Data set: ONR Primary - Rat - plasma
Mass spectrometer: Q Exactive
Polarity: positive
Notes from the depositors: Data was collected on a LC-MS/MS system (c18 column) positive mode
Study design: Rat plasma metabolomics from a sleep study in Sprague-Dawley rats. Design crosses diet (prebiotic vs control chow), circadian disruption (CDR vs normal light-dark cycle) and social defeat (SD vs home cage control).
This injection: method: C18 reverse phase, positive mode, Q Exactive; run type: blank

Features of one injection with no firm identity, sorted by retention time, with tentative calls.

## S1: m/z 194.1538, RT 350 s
strong (>30%): 135.0441 194.1537 [C12H20NO+ precursor]
medium (5-30%): 58.0656 [C3H8N+] 60.0449 [C2H6NO+] 93.0699 [C7H9+] 107.0855 [C8H11+] 109.1010 [C8H13+] 135.1169 [C10H15+] 152.1434 [C10H18N+]
weak (<5%): 79.0542 [C6H7+] 81.0699 107.0489 [C7H7O+] 111.0915 135.0911 136.0474 136.0868 148.9765 152.1177 176.0813 177.1272 [C12H17O+]
Call: Likely formula C12H19NO ([M+H]+, ion C12H20NO+). (p = 0.83).
Structure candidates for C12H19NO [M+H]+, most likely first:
N-(1-adamantyl)acetamide, CC(=O)NC12CC3CC(CC(C3)C1)C2 (0.06)
N-(4,7,7-trimethyl-3-bicyclo[4.1.0]hept-4-enyl)acetamide, CC(=O)NC1CC2C(C=C1C)C2(C)C (0.04)
other (0.90)

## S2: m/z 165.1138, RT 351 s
strong (>30%): 83.0605 [C4H7N2+] 123.9644 124.0869 [C6H10N3+] 125.0819 [C5H9N4+] 142.9670 148.0869 [C8H10N3+] 165.1134 [C8H13N4+ precursor]
medium (5-30%): 59.0609 [C2H7N2+] 64.9277 72.9374 107.0605 [C6H7N2+] 113.9637 115.9640 116.9718 123.0917 [C7H11N2+] 124.0759 125.0708 131.9742 140.9908 141.9750 147.0916 149.0822 [C7H9N4+]
weak (<5%): 66.0342 [C4H4N+] 105.9539 114.9650 123.0793 133.9745 149.0707
Call: Best ion formula, uncertain: C8H13N4+. Another ion of the same compound would help confirm this. (p = 0.68)

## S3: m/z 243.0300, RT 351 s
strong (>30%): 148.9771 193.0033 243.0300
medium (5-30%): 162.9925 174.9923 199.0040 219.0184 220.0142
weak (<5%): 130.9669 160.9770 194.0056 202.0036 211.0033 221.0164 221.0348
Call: Reads as metal adduct ion. (p = 0.58)

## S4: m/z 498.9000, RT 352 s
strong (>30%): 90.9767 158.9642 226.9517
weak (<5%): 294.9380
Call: Reads as salt cluster ion (C7H3O10F6Na6+). (p = 0.96)

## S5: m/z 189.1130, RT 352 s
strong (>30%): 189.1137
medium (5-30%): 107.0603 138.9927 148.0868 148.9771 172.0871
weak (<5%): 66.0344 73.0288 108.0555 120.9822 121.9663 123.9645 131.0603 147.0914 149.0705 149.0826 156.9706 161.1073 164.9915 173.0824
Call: Ion formula C10H13N4+; adduct and structure open. This scan alone may not settle the call.

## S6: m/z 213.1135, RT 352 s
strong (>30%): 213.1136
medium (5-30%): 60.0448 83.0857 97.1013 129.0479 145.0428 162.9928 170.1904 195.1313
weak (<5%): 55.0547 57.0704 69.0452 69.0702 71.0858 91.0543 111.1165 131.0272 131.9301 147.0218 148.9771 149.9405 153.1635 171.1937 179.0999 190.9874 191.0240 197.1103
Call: Unknown.

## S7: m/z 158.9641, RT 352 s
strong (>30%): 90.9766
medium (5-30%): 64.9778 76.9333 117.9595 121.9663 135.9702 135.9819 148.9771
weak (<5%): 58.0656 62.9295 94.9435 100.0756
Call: Reads as inorganic or metal-containing ion. (p = 0.80)

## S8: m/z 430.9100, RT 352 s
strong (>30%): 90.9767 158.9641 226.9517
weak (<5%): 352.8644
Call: Reads as inorganic or metal-containing ion. (p = 0.80)

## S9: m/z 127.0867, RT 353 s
strong (>30%): 57.9353 59.0608 [C2H7N2+] 85.0762 [C4H9N2+] 116.9718 118.9675 127.0870 [C6H11N2O+ precursor]
medium (5-30%): 58.0657 [C3H8N+] 59.9308 60.0449 [C2H6NO+] 68.0498 [C4H6N+] 69.0339 [C4H5O+] 69.0702 [C5H9+] 76.9333 83.0608 [C4H7N2+] 84.0557 84.0811 [C5H10N+] 85.0512 86.0603 [C4H8NO+] 86.0963 99.0918 [C5H11N2+] 103.9486 104.9520 109.0760 [C6H9N2+] 117.9597
weak (<5%): 84.0446 [C4H6NO+] 85.0400 [C3H5N2O+] 86.9413 110.0604 [C6H8NO+]
Call: Likely formula C6H10N2O ([M+H]+, ion C6H11N2O+). (p = 0.88).
Structure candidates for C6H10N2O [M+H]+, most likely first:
2,4-dimethyl-4,5-dihydro-1H-pyrimidin-6-one, CC1=NC(C)CC(=O)N1 (0.45)
2-methyl-1,4,5,6-tetrahydro-1,3-diazepin-7-one, CC1=NCCCC(=O)N1 (0.06)
other (0.49)

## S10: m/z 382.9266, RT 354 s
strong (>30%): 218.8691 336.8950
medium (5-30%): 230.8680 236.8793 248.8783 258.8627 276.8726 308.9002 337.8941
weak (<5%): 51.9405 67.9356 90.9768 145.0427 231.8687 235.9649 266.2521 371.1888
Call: Reads as inorganic or metal-containing ion. (p = 0.80)

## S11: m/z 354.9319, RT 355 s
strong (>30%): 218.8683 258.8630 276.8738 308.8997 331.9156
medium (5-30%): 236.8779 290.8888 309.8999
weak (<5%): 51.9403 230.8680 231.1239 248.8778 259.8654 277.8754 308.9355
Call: Reads as inorganic or metal-containing ion. (p = 0.80)

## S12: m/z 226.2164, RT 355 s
strong (>30%): 83.0858 [C6H11+] 90.9767 184.2061 [C12H26N+] 226.2165 [C14H28NO+ precursor]
medium (5-30%): 60.0449 [C2H6NO+] 69.0701 [C5H9+] 97.1011 [C7H13+] 111.1166 [C8H15+] 114.9561 155.9747 157.9737 161.9691 179.9549 202.9724 220.8842
weak (<5%): 55.0547 [C4H7+] 71.0860 [C5H11+] 103.9379 155.9566 158.9816 186.8621
Call: Best ion formula, uncertain: C14H28NO+. The call may need more than this one scan. (p = 0.84)

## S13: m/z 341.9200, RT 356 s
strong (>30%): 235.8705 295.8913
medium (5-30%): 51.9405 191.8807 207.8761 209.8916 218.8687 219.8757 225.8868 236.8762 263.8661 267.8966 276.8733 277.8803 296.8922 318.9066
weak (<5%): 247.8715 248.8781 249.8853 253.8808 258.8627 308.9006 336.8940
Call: Reads as inorganic or metal-containing ion. (p = 0.80)

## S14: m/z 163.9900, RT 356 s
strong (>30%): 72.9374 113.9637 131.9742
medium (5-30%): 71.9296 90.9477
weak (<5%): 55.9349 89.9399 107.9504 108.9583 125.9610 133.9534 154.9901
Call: Reads as inorganic or metal-containing ion. (p = 0.80)

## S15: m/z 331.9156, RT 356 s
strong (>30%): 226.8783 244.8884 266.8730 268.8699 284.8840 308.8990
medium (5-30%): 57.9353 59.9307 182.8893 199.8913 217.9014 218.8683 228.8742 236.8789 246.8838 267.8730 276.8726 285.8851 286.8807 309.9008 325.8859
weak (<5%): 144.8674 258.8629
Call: Reads as inorganic or metal-containing ion. (p = 0.80)

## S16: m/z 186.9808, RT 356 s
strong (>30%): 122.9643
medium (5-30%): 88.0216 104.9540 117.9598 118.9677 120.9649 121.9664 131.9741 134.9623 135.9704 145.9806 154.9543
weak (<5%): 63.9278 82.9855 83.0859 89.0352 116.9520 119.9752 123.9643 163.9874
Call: Reads as inorganic or metal-containing ion. (p = 0.80)

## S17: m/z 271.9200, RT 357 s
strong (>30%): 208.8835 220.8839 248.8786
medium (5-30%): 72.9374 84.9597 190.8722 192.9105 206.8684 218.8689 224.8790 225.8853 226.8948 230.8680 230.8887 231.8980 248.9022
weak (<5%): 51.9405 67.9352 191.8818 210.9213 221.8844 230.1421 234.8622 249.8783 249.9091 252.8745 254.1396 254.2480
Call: Reads as inorganic or metal-containing ion. (p = 0.80)

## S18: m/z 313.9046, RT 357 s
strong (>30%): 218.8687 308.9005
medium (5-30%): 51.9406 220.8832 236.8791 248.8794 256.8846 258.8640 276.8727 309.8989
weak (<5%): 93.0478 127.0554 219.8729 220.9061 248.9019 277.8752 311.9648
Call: Reads as inorganic or metal-containing ion. (p = 0.80)

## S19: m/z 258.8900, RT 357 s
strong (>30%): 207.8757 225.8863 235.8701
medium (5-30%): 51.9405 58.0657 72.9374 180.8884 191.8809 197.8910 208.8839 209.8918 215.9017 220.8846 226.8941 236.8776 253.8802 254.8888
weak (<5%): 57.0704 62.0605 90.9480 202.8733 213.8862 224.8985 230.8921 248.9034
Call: Reads as inorganic or metal-containing ion. (p = 0.80)
